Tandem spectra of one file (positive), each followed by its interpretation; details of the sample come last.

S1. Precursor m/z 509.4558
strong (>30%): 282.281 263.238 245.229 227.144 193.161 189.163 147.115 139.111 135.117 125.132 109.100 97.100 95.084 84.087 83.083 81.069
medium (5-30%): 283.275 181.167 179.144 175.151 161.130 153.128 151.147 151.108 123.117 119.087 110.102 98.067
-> Ion formula probably C32H61O4+. Some main peaks are unassigned, so the spectrum may be mixed. RT 584 s.

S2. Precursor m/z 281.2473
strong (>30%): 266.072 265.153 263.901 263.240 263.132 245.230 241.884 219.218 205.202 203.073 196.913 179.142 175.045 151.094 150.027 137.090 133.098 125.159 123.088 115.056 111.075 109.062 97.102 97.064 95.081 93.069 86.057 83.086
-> Ion formula C18H33O2+; adduct and structure open. Some main peaks are unassigned, so the spectrum may be mixed. RT 585 s.

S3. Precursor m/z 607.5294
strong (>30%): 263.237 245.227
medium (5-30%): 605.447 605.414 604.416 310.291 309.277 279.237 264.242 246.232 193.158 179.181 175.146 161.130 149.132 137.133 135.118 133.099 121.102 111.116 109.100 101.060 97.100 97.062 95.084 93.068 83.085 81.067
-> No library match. Formula: undetermined. Fragments with one fitting formula: 149.132 C11H17+, 111.116 C8H15+, 101.060 C5H9O2+, 83.085 C6H11+. RT 590 s.

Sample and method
Organism: Homo sapiens
Acquired on: maXis
Run details: material: stool; extract: 90% EtOH; clinical group: vaginal birth; treatment: antibiotic use within <6 months
Data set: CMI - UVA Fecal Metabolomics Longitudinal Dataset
Keywords: CMI, GNPS, Fecal, Metabolomics
MassIVE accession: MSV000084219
